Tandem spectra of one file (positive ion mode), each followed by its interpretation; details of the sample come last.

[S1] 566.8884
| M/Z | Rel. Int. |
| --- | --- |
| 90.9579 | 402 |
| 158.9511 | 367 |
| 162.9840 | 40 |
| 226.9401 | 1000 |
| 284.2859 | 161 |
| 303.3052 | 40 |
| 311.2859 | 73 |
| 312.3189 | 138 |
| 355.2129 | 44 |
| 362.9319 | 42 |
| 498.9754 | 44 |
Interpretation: Likely inorganic or metal-containing ion. Estimated probability 0.80. It comes off at 414 s.

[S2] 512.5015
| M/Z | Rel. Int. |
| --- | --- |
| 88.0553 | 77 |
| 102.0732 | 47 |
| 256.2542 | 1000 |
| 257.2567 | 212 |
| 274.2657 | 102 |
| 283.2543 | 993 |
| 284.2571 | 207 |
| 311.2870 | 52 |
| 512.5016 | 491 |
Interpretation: Ion formula C32H66NO3+; adduct and structure open. This scan alone may not settle the call. Much of the strong signal is not assigned to this ion. It comes off at 403 s.

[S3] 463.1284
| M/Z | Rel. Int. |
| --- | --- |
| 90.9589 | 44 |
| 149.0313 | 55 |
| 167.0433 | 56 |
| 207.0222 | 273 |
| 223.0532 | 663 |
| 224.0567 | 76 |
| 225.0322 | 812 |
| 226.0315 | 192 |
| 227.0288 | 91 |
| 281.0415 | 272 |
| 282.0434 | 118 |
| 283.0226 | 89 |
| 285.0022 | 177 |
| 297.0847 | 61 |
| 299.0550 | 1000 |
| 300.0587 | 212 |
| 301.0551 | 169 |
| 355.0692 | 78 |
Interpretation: Tentative composition C23H22F3N2O3S+. This scan alone may not settle the call. Estimated probability 0.90. It comes off at 407 s.
Peaks: m/z 149.0313 C5H4F3N2+; m/z 167.0433 C5H6F3N2O+

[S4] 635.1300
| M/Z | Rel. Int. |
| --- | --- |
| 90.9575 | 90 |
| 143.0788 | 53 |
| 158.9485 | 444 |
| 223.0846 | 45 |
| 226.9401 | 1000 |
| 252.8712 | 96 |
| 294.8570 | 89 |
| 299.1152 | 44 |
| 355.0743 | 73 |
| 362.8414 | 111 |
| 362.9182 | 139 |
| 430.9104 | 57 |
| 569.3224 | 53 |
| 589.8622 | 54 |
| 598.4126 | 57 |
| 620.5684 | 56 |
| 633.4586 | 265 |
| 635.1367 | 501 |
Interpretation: Likely inorganic or metal-containing ion. This scan alone may not settle the call. Estimated probability 0.77. It comes off at 414 s.

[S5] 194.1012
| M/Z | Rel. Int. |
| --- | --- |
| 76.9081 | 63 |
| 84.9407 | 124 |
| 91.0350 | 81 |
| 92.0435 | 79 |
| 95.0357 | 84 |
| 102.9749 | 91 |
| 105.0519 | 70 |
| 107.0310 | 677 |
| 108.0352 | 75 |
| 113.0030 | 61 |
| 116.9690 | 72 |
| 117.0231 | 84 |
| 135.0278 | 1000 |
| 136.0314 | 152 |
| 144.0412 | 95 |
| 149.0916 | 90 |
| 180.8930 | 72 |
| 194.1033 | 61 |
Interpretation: Losses from the precursor: C3H9N to 135.0278. Formula: undetermined. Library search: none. It comes off at 221 s.

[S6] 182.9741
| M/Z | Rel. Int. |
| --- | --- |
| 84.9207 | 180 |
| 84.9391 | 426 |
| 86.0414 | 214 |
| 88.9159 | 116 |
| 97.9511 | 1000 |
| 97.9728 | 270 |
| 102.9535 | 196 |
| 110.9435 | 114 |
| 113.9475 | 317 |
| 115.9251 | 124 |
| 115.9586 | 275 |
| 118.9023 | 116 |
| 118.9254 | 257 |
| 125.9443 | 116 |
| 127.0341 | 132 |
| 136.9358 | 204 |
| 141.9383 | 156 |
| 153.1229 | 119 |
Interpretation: Likely inorganic or metal-containing ion. Estimated probability 0.65. It comes off at 62 s.

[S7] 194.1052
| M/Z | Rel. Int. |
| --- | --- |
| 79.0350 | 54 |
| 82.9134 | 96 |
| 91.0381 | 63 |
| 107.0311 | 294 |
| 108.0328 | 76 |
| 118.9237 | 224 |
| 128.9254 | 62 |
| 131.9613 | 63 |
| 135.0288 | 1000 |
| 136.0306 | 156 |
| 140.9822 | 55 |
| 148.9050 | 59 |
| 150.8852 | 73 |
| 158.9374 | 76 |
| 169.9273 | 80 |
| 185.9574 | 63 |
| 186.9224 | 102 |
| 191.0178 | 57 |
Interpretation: Formula: undetermined. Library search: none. It comes off at 55 s.

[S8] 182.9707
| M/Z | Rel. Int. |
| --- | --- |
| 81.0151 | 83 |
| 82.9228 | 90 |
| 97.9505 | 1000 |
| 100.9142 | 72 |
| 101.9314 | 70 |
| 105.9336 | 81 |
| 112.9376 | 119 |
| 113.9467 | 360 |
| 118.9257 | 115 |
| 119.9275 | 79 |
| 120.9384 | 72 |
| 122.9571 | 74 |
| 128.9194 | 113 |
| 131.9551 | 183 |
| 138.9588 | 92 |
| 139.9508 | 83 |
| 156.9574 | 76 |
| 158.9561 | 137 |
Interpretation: Likely inorganic or metal-containing ion. Estimated probability 0.65. It comes off at 115 s.

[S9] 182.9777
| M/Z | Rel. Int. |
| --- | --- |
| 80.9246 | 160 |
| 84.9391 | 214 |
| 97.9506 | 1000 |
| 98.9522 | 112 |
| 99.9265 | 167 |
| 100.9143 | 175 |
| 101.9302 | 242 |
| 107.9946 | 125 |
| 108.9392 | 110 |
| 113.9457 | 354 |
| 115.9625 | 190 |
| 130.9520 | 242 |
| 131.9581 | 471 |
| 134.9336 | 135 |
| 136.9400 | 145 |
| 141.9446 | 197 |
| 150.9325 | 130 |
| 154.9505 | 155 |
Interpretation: Likely inorganic or metal-containing ion. Estimated probability 0.65. It comes off at 108 s.

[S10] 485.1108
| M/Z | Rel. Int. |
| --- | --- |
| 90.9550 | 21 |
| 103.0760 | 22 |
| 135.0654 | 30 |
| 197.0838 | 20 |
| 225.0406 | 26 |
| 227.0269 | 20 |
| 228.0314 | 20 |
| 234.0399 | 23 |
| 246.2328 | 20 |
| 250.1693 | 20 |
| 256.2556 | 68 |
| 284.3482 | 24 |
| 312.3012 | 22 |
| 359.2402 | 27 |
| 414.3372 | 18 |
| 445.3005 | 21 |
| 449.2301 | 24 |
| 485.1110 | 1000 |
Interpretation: Tentative composition C23H21F3N2NaO3S+. This ion alone may not settle the call. It comes off at 407 s.

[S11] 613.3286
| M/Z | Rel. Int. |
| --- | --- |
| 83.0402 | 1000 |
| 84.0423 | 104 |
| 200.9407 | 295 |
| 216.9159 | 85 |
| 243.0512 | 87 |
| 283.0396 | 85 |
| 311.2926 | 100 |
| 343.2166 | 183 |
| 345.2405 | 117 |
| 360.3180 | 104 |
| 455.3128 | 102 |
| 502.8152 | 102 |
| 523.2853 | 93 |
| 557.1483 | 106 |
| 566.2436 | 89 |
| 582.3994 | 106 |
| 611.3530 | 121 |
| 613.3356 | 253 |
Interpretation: Tentative composition C34H37N12+. This scan alone may not settle the call. Much of the strong signal is not assigned to this ion. It comes off at 413 s.

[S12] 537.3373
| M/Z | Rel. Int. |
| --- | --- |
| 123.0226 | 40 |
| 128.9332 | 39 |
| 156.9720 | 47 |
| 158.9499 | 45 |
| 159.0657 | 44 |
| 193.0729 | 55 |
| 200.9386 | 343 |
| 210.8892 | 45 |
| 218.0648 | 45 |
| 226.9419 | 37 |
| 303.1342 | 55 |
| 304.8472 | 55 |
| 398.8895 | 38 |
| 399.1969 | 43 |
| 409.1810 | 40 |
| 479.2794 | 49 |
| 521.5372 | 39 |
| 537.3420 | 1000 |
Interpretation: Tentative composition C28H50NaO8+. This scan alone may not settle the call. It comes off at 381 s.

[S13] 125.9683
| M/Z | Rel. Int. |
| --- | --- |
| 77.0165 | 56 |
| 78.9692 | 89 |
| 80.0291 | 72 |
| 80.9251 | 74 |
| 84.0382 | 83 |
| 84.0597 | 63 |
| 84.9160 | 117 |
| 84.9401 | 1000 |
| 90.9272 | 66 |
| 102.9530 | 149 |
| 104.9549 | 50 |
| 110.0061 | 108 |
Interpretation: Likely inorganic or metal-containing ion. Estimated probability 0.65. It comes off at 127 s.

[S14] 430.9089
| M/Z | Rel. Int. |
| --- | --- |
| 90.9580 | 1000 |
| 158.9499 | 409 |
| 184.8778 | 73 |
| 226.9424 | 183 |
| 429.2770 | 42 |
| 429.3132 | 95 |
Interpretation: Likely inorganic or metal-containing ion. Estimated probability 0.80. It comes off at 410 s.

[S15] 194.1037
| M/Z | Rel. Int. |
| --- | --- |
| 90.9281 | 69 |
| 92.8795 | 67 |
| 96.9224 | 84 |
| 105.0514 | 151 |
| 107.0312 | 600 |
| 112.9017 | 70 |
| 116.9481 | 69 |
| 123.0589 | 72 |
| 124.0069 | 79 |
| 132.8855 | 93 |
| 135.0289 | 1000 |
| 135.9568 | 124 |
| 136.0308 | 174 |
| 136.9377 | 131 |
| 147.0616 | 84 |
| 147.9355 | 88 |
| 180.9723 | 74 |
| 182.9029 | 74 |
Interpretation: Likely formula C8H11N5O ([M+H]+, ion C8H12N5O+). Much of the strong signal is not assigned to this ion. It comes off at 91 s.

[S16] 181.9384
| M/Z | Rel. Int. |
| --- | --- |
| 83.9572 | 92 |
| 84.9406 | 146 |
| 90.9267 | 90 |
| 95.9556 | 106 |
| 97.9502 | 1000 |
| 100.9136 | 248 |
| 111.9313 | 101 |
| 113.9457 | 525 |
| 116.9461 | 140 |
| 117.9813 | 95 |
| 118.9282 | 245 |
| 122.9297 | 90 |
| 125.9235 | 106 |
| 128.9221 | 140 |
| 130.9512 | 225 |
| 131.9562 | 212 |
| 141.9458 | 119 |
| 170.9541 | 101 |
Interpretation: Likely inorganic or metal-containing ion. Estimated probability 0.65. It comes off at 97 s.

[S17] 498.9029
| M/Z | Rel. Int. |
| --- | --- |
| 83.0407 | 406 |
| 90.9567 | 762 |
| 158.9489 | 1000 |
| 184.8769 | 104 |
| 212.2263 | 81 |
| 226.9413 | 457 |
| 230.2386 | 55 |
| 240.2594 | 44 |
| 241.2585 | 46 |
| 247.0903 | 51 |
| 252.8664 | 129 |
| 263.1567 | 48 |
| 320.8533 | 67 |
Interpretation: Likely inorganic or metal-containing ion. Estimated probability 0.80. It comes off at 417 s.

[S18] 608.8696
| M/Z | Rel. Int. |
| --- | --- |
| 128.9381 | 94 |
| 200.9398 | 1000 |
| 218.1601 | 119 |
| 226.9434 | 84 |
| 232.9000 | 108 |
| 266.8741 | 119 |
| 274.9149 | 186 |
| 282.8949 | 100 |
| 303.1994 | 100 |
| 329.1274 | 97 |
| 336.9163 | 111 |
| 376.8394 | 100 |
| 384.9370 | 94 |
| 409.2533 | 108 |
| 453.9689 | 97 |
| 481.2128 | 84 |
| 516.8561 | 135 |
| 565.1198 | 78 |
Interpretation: Likely inorganic or metal-containing ion. Estimated probability 0.65. It comes off at 365 s.

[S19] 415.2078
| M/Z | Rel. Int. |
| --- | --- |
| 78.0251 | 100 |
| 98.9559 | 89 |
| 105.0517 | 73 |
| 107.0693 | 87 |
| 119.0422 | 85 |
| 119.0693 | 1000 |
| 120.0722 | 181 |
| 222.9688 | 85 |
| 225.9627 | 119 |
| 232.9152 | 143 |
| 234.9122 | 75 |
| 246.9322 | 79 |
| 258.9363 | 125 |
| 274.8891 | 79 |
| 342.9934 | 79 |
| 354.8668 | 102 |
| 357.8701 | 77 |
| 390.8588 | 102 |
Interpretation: Tentative composition C22H32NaO6+. This scan alone may not settle the call. Estimated probability 0.70. It comes off at 317 s.
Peaks: m/z 107.0693 C4H11O3+; m/z 119.0693 C5H11O3+

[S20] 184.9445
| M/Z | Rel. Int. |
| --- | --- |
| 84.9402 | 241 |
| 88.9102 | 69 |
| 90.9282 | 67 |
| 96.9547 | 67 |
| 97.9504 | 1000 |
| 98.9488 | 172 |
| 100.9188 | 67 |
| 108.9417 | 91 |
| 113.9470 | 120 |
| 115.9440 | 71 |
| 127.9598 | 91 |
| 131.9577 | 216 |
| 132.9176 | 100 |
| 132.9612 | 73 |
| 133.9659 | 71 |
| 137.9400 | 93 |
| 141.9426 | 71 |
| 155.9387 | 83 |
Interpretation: Likely inorganic or metal-containing ion. Estimated probability 0.65. It comes off at 117 s.

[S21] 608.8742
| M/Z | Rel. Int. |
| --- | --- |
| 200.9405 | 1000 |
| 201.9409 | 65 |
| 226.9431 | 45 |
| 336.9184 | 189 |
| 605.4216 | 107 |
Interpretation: Likely inorganic or metal-containing ion. Estimated probability 0.80. It comes off at 411 s.

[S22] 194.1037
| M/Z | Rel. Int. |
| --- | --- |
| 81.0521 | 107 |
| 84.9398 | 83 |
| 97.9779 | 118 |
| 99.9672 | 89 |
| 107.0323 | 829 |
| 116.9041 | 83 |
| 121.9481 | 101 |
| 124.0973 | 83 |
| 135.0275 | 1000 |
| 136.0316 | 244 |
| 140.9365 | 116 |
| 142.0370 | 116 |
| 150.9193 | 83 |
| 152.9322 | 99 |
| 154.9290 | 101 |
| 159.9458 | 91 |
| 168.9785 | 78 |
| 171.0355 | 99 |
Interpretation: Tentative composition C8H12N5O+. Much of the strong signal is not assigned to this ion. It comes off at 185 s.

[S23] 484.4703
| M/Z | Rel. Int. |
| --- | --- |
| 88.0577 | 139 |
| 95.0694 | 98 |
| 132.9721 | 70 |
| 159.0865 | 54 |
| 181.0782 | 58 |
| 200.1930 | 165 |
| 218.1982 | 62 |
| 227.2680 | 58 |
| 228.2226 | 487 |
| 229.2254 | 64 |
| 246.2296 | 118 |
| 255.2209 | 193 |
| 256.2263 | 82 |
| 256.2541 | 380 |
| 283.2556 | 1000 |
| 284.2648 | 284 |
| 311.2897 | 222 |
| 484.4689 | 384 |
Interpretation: Tentative composition C30H62NO3+. This scan alone may not settle the call. Much of the strong signal is not assigned to this ion. It comes off at 398 s.

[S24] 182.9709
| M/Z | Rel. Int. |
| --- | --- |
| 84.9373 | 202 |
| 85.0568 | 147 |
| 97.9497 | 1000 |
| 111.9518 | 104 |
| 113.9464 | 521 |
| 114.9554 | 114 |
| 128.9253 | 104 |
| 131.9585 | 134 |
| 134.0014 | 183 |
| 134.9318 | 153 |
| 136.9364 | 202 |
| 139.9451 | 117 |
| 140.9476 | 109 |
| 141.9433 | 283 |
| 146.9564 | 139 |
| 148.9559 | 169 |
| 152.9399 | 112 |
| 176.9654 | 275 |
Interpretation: Likely inorganic or metal-containing ion. Estimated probability 0.65. It comes off at 71 s.

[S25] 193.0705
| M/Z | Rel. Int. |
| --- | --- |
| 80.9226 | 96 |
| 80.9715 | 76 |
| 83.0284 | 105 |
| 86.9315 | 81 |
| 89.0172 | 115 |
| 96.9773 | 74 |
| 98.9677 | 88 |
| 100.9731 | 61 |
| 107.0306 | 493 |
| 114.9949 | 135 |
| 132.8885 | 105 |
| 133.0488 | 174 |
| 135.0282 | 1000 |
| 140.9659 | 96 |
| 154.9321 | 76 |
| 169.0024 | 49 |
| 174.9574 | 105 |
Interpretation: Tentative composition C7H13O6+. Estimated probability 0.81. It comes off at 148 s.
Peaks: m/z 133.0488 C5H9O4+; m/z 135.0282 C4H7O5+

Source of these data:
Acquired on: maXis
Run type: blank
Method: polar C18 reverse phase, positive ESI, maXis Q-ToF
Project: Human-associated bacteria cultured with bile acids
